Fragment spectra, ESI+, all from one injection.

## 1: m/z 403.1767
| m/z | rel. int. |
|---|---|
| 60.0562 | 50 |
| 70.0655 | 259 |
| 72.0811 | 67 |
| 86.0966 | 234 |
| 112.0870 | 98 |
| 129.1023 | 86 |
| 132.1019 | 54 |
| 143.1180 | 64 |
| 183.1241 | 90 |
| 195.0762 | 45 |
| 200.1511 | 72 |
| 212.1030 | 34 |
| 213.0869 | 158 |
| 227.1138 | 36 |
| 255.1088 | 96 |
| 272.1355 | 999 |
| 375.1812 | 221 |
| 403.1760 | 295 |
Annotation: Best ion formula, uncertain: C15H27N6O5S+. It comes off at 2.9 min.
Structure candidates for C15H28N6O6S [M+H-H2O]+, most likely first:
  Arg-Asp-Met, CSCCC(NC(=O)C(CC(=O)O)NC(=O)C(N)CCCN=C(N)N)C(=O)O 0.47
  something else 0.53
Annotated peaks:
  m/z 70.0655 C4H8N+
  m/z 72.0811 C4H10N+
  m/z 86.0966 C5H12N+
  m/z 112.0870 C5H10N3+
  m/z 129.1023 C6H13N2O+
  m/z 132.1019 C6H14NO2+
  m/z 143.1180 C7H15N2O+
  m/z 183.1241 C8H15N4O+
  m/z 195.0762 C9H11N2O3+
  m/z 200.1511 C8H18N5O+
  m/z 213.0869 C9H13N2O4+ (C6H14N4OS lost)
  m/z 255.1088 C10H15N4O4+ (C5H12N2OS lost)
  m/z 272.1355 C10H18N5O4+ (C5H9NOS lost)
  m/z 375.1812 C14H27N6O4S+ (CO lost)
  m/z 403.1760 C15H27N6O5S+ (precursor)

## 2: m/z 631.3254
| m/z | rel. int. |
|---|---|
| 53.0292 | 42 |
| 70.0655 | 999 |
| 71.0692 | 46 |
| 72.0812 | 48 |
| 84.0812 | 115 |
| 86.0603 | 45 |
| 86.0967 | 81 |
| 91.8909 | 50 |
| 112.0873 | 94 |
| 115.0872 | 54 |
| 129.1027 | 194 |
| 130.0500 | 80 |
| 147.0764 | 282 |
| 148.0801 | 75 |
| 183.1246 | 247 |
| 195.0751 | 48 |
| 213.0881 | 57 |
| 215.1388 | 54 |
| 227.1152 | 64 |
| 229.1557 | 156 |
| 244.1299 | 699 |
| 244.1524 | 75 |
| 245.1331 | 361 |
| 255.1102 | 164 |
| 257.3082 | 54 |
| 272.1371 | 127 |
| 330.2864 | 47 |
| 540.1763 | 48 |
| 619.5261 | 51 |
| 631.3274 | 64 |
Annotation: C26H47N8O8S+; most likely C26H46N8O8S as [M+H]+. No structure assigned. This scan alone may not settle the call. It comes off at 3.0 min.
Annotated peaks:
  m/z 70.0655 C4H8N+
  m/z 72.0812 C4H10N+
  m/z 84.0812 C5H10N+
  m/z 86.0603 C4H8NO+
  m/z 86.0967 C5H12N+
  m/z 112.0873 C5H10N3+
  m/z 115.0872 C5H11N2O+
  m/z 129.1027 C6H13N2O+
  m/z 130.0500 C5H8NO3+
  m/z 147.0764 C5H11N2O3+
  m/z 183.1246 C8H15N4O+
  m/z 215.1388 C10H19N2O3+
  m/z 229.1557 C11H21N2O3+
  m/z 244.1524 C8H18N7O2+
  m/z 330.2864 C16H36N5O2+
  m/z 631.3274 C26H47N8O8S+ (precursor)

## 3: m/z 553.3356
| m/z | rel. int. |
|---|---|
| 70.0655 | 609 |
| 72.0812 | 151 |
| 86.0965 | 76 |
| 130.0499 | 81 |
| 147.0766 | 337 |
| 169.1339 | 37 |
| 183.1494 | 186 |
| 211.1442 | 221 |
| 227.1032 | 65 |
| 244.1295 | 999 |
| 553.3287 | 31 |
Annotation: Tentatively CC(C)CC(N)C(=O)N1CCCC1C(=O)NC(C(=O)N1CCCC1C(=O)NC(CCC(N)=O)C(=O)O)C(C)C or a related isomer (C26H44N6O7, [M+H]+). It comes off at 3.0 min.
Structure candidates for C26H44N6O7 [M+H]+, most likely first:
  CC(C)CC(N)C(=O)N1CCCC1C(=O)NC(C(=O)N1CCCC1C(=O)NC(CCC(N)=O)C(=O)O)C(C)C 0.55
  something else 0.45
Annotated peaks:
  m/z 70.0655 C4H8N+
  m/z 72.0812 C4H10N+
  m/z 86.0965 C5H12N+
  m/z 130.0499 C5H8NO3+
  m/z 147.0766 C5H11N2O3+
  m/z 183.1494 C10H19N2O+
  m/z 211.1442 C11H19N2O2+
  m/z 244.1295 C10H18N3O4+
  m/z 553.3287 C26H45N6O7+ (precursor)

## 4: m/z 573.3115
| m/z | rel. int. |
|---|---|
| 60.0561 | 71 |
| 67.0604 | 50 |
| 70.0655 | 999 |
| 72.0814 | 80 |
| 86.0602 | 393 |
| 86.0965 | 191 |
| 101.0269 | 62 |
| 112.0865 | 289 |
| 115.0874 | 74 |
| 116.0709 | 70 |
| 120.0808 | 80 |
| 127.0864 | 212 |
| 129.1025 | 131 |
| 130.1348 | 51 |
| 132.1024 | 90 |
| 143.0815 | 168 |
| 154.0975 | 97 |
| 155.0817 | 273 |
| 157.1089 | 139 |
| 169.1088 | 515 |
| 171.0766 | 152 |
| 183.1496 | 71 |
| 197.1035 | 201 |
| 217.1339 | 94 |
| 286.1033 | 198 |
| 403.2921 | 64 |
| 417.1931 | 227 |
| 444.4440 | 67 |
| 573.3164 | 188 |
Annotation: Tentatively NC(N)=NCCCC(N)C(=O)NCC(=O)N1CCCC1C(=O)NC(Cc1ccccc1)C(=O)N1CCCC1C(=O)O or a related isomer (C27H40N8O6, [M+H]+). This scan alone may not settle the call. It comes off at 2.9 min.
Structure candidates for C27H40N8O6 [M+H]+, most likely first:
  NC(N)=NCCCC(N)C(=O)NCC(=O)N1CCCC1C(=O)NC(Cc1ccccc1)C(=O)N1CCCC1C(=O)O 0.30
  something else 0.70
Annotated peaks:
  m/z 70.0655 C4H8N+
  m/z 72.0814 C4H10N+
  m/z 86.0602 C4H8NO+
  m/z 86.0965 C5H12N+
  m/z 112.0865 C5H10N3+
  m/z 115.0874 C5H11N2O+
  m/z 116.0709 C5H10NO2+
  m/z 120.0808 C8H10N+
  m/z 127.0864 C6H11N2O+
  m/z 129.1025 C6H13N2O+
  m/z 130.1348 C6H16N3+
  m/z 132.1024 C6H14NO2+
  m/z 143.0815 C6H11N2O2+
  m/z 154.0975 C7H12N3O+
  m/z 155.0817 C7H11N2O2+
  m/z 157.1089 C6H13N4O+
  m/z 169.1088 C7H13N4O+
  m/z 171.0766 C7H11N2O3+
  m/z 183.1496 C10H19N2O+
  m/z 197.1035 C8H13N4O2+
  m/z 217.1339 C13H17N2O+
  m/z 286.1033 C11H16N3O6+
  m/z 417.1931 C24H25N4O3+ (C3H16N4O3 lost)
  m/z 573.3164 C27H41N8O6+ (precursor)

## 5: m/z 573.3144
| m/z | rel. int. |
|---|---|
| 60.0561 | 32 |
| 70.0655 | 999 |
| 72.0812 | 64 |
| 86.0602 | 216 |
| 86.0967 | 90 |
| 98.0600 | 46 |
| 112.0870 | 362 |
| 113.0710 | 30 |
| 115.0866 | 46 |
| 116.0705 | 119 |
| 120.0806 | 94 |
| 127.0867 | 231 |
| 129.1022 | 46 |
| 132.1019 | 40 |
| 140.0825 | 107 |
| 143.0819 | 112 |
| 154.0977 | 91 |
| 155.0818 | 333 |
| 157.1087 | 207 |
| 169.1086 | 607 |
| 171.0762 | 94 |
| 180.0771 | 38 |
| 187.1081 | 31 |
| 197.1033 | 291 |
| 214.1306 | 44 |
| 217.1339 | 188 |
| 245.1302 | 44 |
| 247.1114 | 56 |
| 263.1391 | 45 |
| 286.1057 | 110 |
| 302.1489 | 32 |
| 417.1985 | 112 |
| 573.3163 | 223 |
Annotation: Tentatively NC(N)=NCCCC(N)C(=O)NCC(=O)N1CCCC1C(=O)NC(Cc1ccccc1)C(=O)N1CCCC1C(=O)O or a related isomer (C27H40N8O6, [M+H]+). It comes off at 3.0 min.
Structure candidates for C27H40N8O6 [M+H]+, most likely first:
  NC(N)=NCCCC(N)C(=O)NCC(=O)N1CCCC1C(=O)NC(Cc1ccccc1)C(=O)N1CCCC1C(=O)O 0.42
  something else 0.58
Annotated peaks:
  m/z 70.0655 C4H8N+
  m/z 72.0812 C4H10N+
  m/z 86.0602 C4H8NO+
  m/z 86.0967 C5H12N+
  m/z 98.0600 C5H8NO+
  m/z 112.0870 C5H10N3+
  m/z 115.0866 C5H11N2O+
  m/z 116.0705 C5H10NO2+
  m/z 120.0806 C8H10N+
  m/z 127.0867 C6H11N2O+
  m/z 129.1022 C6H13N2O+
  m/z 132.1019 C6H14NO2+
  m/z 140.0825 C6H10N3O+
  m/z 143.0819 C6H11N2O2+
  m/z 154.0977 C7H12N3O+
  m/z 155.0818 C7H11N2O2+
  m/z 157.1087 C6H13N4O+
  m/z 169.1086 C7H13N4O+
  m/z 171.0762 C7H11N2O3+
  m/z 197.1033 C8H13N4O2+
  m/z 214.1306 C8H16N5O2+
  m/z 217.1339 C13H17N2O+
  m/z 263.1391 C14H19N2O3+
  m/z 286.1057 C12H12N7O2+
  m/z 417.1985 C18H25N8O4+ (C9H16O2 lost)
  m/z 573.3163 C27H41N8O6+ (precursor)

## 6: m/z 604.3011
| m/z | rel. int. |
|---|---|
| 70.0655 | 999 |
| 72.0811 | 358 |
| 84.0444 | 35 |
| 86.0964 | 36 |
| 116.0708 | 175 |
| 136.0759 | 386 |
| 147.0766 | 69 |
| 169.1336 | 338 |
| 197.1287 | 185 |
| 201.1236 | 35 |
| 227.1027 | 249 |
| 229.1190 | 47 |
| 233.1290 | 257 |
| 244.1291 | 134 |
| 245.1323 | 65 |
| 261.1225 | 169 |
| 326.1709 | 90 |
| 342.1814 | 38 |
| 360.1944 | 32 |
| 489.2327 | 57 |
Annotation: [M+H]+ of C29H41N5O9; probably beta-casochemotide-1, CC(C)C(NC(=O)C1CCCN1C(=O)C(N)Cc1ccc(O)cc1)C(=O)NC(CCC(=O)O)C(=O)N1CCCC1C(=O)O or a near isomer. Likely class: Polypeptides. It comes off at 2.9 min.
Structure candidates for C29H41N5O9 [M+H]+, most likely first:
  beta-casochemotide-1, CC(C)C(NC(=O)C1CCCN1C(=O)C(N)Cc1ccc(O)cc1)C(=O)NC(CCC(=O)O)C(=O)N1CCCC1C(=O)O 0.76
  something else 0.24
Annotated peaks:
  m/z 70.0655 C4H8N+
  m/z 72.0811 C4H10N+
  m/z 116.0708 C5H10NO2+
  m/z 136.0759 C8H10NO+
  m/z 147.0766 C5H11N2O3+
  m/z 169.1336 C9H17N2O+
  m/z 197.1287 C10H17N2O2+
  m/z 227.1027 C10H15N2O4+
  m/z 229.1190 C10H17N2O4+
  m/z 233.1290 C13H17N2O2+
  m/z 244.1291 C10H18N3O4+
  m/z 326.1709 C15H24N3O5+
  m/z 489.2327 C24H33N4O7+ (C5H9NO2 lost)

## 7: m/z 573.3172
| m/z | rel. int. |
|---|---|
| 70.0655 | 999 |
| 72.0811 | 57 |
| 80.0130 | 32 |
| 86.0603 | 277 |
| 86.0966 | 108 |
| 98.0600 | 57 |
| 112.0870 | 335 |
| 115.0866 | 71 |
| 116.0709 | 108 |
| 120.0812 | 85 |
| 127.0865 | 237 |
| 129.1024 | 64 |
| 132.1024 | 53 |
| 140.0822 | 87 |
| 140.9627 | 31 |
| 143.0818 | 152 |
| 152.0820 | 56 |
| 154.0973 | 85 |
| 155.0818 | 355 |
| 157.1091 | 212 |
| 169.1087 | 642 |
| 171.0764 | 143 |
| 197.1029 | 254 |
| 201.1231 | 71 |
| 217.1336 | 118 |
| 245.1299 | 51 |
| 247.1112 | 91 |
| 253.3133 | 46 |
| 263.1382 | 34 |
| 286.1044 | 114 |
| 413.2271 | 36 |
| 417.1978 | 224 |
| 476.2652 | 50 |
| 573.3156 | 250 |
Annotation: Tentatively NC(N)=NCCCC(N)C(=O)NCC(=O)N1CCCC1C(=O)NC(Cc1ccccc1)C(=O)N1CCCC1C(=O)O or a related isomer (C27H40N8O6, [M+H]+). It comes off at 3.0 min.
Structure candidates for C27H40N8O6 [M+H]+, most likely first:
  NC(N)=NCCCC(N)C(=O)NCC(=O)N1CCCC1C(=O)NC(Cc1ccccc1)C(=O)N1CCCC1C(=O)O 0.42
  something else 0.58
Annotated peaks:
  m/z 70.0655 C4H8N+
  m/z 72.0811 C4H10N+
  m/z 86.0603 C4H8NO+
  m/z 86.0966 C5H12N+
  m/z 98.0600 C5H8NO+
  m/z 112.0870 C5H10N3+
  m/z 115.0866 C5H11N2O+
  m/z 116.0709 C5H10NO2+
  m/z 120.0812 C8H10N+
  m/z 127.0865 C6H11N2O+
  m/z 129.1024 C6H13N2O+
  m/z 132.1024 C6H14NO2+
  m/z 140.0822 C6H10N3O+
  m/z 143.0818 C6H11N2O2+
  m/z 152.0820 C7H10N3O+
  m/z 154.0973 C7H12N3O+
  m/z 155.0818 C7H11N2O2+
  m/z 157.1091 C6H13N4O+
  m/z 169.1087 C7H13N4O+
  m/z 171.0764 C7H11N2O3+
  m/z 201.1231 C9H17N2O3+
  m/z 217.1336 C13H17N2O+
  m/z 245.1299 C14H17N2O2+
  m/z 417.1978 C18H25N8O4+ (C9H16O2 lost)
  m/z 573.3156 C27H41N8O6+ (precursor)

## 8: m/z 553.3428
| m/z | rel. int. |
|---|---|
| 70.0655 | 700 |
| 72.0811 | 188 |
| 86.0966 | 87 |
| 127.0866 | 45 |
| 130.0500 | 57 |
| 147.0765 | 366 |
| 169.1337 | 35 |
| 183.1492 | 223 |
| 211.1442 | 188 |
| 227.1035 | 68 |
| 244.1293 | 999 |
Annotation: Formula candidates: C28H49N4O5S+ 0.15. Low-mass fragments fit 147.0765 C5H11N2O3+, 130.0500 C5H8NO3+, 86.0966 C5H12N+, 72.0811 C4H10N+, 70.0655 C4H8N+. It comes off at 2.9 min.

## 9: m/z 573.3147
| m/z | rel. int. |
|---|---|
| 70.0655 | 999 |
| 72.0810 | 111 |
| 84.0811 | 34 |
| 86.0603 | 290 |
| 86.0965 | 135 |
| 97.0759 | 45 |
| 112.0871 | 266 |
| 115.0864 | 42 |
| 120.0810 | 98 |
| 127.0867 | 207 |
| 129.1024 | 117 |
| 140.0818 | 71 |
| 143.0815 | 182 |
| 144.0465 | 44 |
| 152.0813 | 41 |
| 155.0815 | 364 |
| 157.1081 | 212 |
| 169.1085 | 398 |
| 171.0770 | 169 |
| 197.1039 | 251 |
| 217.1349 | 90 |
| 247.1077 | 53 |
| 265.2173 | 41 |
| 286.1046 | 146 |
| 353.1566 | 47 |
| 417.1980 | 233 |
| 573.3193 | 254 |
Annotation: Tentatively NC(N)=NCCCC(N)C(=O)NCC(=O)N1CCCC1C(=O)NC(Cc1ccccc1)C(=O)N1CCCC1C(=O)O or a related isomer (C27H40N8O6, [M+H]+). It comes off at 2.9 min.
Structure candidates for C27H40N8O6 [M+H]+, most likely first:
  NC(N)=NCCCC(N)C(=O)NCC(=O)N1CCCC1C(=O)NC(Cc1ccccc1)C(=O)N1CCCC1C(=O)O 0.42
  something else 0.58
Annotated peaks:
  m/z 70.0655 C4H8N+
  m/z 72.0810 C4H10N+
  m/z 86.0603 C4H8NO+
  m/z 86.0965 C5H12N+
  m/z 97.0759 C5H9N2+
  m/z 112.0871 C5H10N3+
  m/z 115.0864 C5H11N2O+
  m/z 120.0810 C8H10N+
  m/z 127.0867 C6H11N2O+
  m/z 129.1024 C6H13N2O+
  m/z 140.0818 C6H10N3O+
  m/z 143.0815 C6H11N2O2+
  m/z 152.0813 C7H10N3O+
  m/z 155.0815 C7H11N2O2+
  m/z 157.1081 C6H13N4O+
  m/z 169.1085 C7H13N4O+
  m/z 171.0770 C7H11N2O3+
  m/z 197.1039 C8H13N4O2+
  m/z 247.1077 C13H15N2O3+
  m/z 265.2173 C17H29O2+
  m/z 353.1566 C14H21N6O5+
  m/z 417.1980 C18H25N8O4+ (C9H16O2 lost)
  m/z 573.3193 C27H41N8O6+ (precursor)

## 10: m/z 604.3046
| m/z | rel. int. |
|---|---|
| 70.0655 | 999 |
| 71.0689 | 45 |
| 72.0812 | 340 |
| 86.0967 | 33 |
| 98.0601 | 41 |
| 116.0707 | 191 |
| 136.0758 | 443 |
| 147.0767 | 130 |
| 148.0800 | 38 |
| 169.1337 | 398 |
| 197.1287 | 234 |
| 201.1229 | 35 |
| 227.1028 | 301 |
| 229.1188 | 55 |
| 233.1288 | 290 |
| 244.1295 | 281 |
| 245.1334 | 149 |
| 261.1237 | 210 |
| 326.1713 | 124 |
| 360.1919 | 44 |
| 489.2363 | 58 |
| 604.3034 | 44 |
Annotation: C26H43N7NaO8+; most likely C26H43N7O8 as [M+Na]+. No structure assigned. This ion alone may not settle the call. It comes off at 3.0 min.
Annotated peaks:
  m/z 70.0655 C4H8N+
  m/z 72.0812 C4H10N+
  m/z 98.0601 C5H8NO+
  m/z 116.0707 C5H10NO2+
  m/z 136.0758 C8H10NO+
  m/z 147.0767 C5H11N2O3+
  m/z 169.1337 C9H17N2O+
  m/z 197.1287 C10H17N2O2+
  m/z 233.1288 C13H17N2O2+
  m/z 261.1237 C14H17N2O3+
  m/z 489.2363 C24H33N4O7+ (C2H10N3NaO lost)
  m/z 604.3034 C26H43N7NaO8+ (precursor)

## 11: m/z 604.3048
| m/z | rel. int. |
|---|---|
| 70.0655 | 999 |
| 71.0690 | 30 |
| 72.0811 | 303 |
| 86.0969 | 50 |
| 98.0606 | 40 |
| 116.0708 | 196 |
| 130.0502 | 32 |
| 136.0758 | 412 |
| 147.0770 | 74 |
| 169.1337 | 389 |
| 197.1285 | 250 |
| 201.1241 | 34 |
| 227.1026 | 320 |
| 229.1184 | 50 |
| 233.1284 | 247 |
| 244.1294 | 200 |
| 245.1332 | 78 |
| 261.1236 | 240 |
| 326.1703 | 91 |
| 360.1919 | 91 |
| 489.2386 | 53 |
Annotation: C26H43N7NaO8+; most likely C26H43N7O8 as [M+Na]+. No structure assigned. This ion alone may not settle the call. It comes off at 2.9 min.
Annotated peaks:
  m/z 70.0655 C4H8N+
  m/z 72.0811 C4H10N+
  m/z 86.0969 C5H12N+
  m/z 116.0708 C5H10NO2+
  m/z 136.0758 C8H10NO+
  m/z 147.0770 C5H11N2O3+
  m/z 169.1337 C9H17N2O+
  m/z 197.1285 C10H17N2O2+
  m/z 233.1284 C13H17N2O2+
  m/z 261.1236 C14H17N2O3+

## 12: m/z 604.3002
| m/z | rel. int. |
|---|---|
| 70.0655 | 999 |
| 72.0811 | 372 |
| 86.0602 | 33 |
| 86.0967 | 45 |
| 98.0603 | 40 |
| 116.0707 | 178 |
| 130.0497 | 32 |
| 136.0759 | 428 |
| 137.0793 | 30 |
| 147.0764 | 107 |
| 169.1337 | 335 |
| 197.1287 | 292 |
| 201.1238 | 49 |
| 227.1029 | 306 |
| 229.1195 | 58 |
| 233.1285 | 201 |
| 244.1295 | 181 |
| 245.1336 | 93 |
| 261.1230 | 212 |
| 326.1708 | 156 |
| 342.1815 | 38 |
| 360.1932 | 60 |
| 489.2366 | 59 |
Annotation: Tentatively beta-casochemotide-1, CC(C)C(NC(=O)C1CCCN1C(=O)C(N)Cc1ccc(O)cc1)C(=O)NC(CCC(=O)O)C(=O)N1CCCC1C(=O)O or a related isomer (C29H41N5O9, [M+H]+). Likely class: Polypeptides. This scan alone may not settle the call. It comes off at 3.0 min.
Structure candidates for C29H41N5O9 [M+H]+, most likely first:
  beta-casochemotide-1, CC(C)C(NC(=O)C1CCCN1C(=O)C(N)Cc1ccc(O)cc1)C(=O)NC(CCC(=O)O)C(=O)N1CCCC1C(=O)O 0.63
  something else 0.37
Annotated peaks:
  m/z 70.0655 C4H8N+
  m/z 72.0811 C4H10N+
  m/z 86.0967 C5H12N+
  m/z 116.0707 C5H10NO2+
  m/z 136.0759 C8H10NO+
  m/z 147.0764 C5H11N2O3+
  m/z 169.1337 C9H17N2O+
  m/z 197.1287 C10H17N2O2+
  m/z 201.1238 C9H17N2O3+
  m/z 227.1029 C10H15N2O4+
  m/z 229.1195 C10H17N2O4+
  m/z 233.1285 C13H17N2O2+
  m/z 244.1295 C10H18N3O4+
  m/z 245.1336 C19H17+
  m/z 261.1230 C14H17N2O3+
  m/z 326.1708 C15H24N3O5+

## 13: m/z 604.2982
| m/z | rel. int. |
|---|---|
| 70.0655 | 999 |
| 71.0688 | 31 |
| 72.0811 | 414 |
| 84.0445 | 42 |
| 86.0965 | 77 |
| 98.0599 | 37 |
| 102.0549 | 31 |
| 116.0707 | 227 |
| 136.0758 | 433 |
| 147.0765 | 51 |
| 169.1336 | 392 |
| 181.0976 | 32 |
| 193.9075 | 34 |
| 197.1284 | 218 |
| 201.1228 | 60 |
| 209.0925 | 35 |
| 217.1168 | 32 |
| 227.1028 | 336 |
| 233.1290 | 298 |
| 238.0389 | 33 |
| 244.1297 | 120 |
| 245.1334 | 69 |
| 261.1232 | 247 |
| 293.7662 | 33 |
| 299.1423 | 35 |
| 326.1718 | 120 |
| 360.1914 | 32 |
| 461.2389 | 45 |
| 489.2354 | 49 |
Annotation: [M+H]+ of C29H41N5O9; probably beta-casochemotide-1, CC(C)C(NC(=O)C1CCCN1C(=O)C(N)Cc1ccc(O)cc1)C(=O)NC(CCC(=O)O)C(=O)N1CCCC1C(=O)O or a near isomer. Likely class: Polypeptides. It comes off at 2.8 min.
Structure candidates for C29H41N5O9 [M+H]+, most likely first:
  beta-casochemotide-1, CC(C)C(NC(=O)C1CCCN1C(=O)C(N)Cc1ccc(O)cc1)C(=O)NC(CCC(=O)O)C(=O)N1CCCC1C(=O)O 0.76
  something else 0.24
Annotated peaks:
  m/z 70.0655 C4H8N+
  m/z 72.0811 C4H10N+
  m/z 84.0445 C4H6NO+
  m/z 86.0965 C5H12N+
  m/z 116.0707 C5H10NO2+
  m/z 136.0758 C8H10NO+
  m/z 147.0765 C5H11N2O3+
  m/z 169.1336 C9H17N2O+
  m/z 197.1284 C10H17N2O2+
  m/z 201.1228 C9H17N2O3+
  m/z 227.1028 C10H15N2O4+
  m/z 233.1290 C13H17N2O2+
  m/z 244.1297 C10H18N3O4+
  m/z 245.1334 C19H17+
  m/z 261.1232 C14H17N2O3+
  m/z 326.1718 C15H24N3O5+
  m/z 461.2389 C23H33N4O6+ (C6H9NO3 lost)
  m/z 489.2354 C24H33N4O7+ (C5H9NO2 lost)

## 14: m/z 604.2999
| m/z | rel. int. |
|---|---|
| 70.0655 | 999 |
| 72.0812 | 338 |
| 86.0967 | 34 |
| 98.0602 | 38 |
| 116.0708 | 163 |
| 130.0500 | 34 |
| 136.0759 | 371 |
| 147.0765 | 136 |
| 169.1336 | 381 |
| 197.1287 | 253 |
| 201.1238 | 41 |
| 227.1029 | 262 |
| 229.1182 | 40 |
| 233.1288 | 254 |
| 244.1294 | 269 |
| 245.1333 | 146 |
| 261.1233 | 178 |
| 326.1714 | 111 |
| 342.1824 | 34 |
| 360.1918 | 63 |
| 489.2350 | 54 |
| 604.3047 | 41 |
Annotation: Tentatively beta-casochemotide-1, CC(C)C(NC(=O)C1CCCN1C(=O)C(N)Cc1ccc(O)cc1)C(=O)NC(CCC(=O)O)C(=O)N1CCCC1C(=O)O or a related isomer (C29H41N5O9, [M+H]+). This scan alone may not settle the call. It comes off at 3.0 min.
Structure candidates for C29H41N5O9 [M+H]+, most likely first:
  beta-casochemotide-1, CC(C)C(NC(=O)C1CCCN1C(=O)C(N)Cc1ccc(O)cc1)C(=O)NC(CCC(=O)O)C(=O)N1CCCC1C(=O)O 0.55
  something else 0.45
Annotated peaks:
  m/z 70.0655 C4H8N+
  m/z 72.0812 C4H10N+
  m/z 116.0708 C5H10NO2+
  m/z 136.0759 C8H10NO+
  m/z 147.0765 C5H11N2O3+
  m/z 169.1336 C9H17N2O+
  m/z 197.1287 C10H17N2O2+
  m/z 201.1238 C9H17N2O3+
  m/z 227.1029 C10H15N2O4+
  m/z 233.1288 C13H17N2O2+
  m/z 244.1294 C10H18N3O4+
  m/z 245.1333 C19H17+
  m/z 261.1233 C14H17N2O3+
  m/z 326.1714 C15H24N3O5+
  m/z 360.1918 C19H26N3O4+
  m/z 489.2350 C24H33N4O7+ (C5H9NO2 lost)
  m/z 604.3047 C29H42N5O9+ (precursor)

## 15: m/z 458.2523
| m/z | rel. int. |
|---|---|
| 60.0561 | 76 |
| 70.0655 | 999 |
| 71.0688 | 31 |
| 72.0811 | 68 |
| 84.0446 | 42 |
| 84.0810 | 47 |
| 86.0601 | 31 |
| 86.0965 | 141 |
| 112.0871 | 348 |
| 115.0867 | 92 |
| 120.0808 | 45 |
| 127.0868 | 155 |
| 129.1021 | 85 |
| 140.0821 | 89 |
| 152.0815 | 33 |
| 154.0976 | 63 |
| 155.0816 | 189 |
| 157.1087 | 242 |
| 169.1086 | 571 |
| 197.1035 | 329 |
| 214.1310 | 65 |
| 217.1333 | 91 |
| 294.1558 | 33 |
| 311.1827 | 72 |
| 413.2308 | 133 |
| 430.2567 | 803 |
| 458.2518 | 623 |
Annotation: Best ion formula, uncertain: C22H32N7O4+. Likely class: Carboxylic acids and derivatives. It comes off at 3.0 min.
Structure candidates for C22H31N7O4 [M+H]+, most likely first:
  N=C(N)NCCCC1NC(=O)CNC(=O)C2CCCN2C(=O)C(Cc2ccccc2)NC1=O (in silico) 0.08
  N=C(N)NCCCC1NC(=O)C(Cc2ccccc2)NC(=O)C2CCCN2C(=O)CNC1=O (in silico) 0.04
  something else 0.88
Annotated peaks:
  m/z 70.0655 C4H8N+
  m/z 72.0811 C4H10N+
  m/z 84.0446 C4H6NO+
  m/z 84.0810 C5H10N+
  m/z 86.0965 C5H12N+
  m/z 112.0871 C5H10N3+
  m/z 115.0867 C5H11N2O+
  m/z 120.0808 C8H10N+
  m/z 127.0868 C6H11N2O+
  m/z 129.1021 C6H13N2O+
  m/z 140.0821 C6H10N3O+
  m/z 154.0976 C7H12N3O+
  m/z 155.0816 C7H11N2O2+
  m/z 157.1087 C6H13N4O+
  m/z 169.1086 C7H13N4O+
  m/z 197.1035 C8H13N4O2+
  m/z 214.1310 C8H16N5O2+
  m/z 217.1333 C13H17N2O+
  m/z 311.1827 C13H23N6O3+ (C9H9NO lost)
  m/z 413.2308 C21H29N6O3+ (CH3NO lost)
  m/z 430.2567 C21H32N7O3+ (CO lost)
  m/z 458.2518 C22H32N7O4+ (precursor)

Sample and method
MS platform: Q Exactive
Preparation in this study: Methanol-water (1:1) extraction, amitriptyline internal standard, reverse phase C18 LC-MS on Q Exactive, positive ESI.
Run details: time: 0 h; medium: diluted BHI; extract: methanol-water (1:1); setting: anaerobic; method: C18 reverse phase, positive ESI, Q Exactive; run type: medium control; treatment: none (BHI only)
Data set: Bacteroides thetaiotaomicron
Tags: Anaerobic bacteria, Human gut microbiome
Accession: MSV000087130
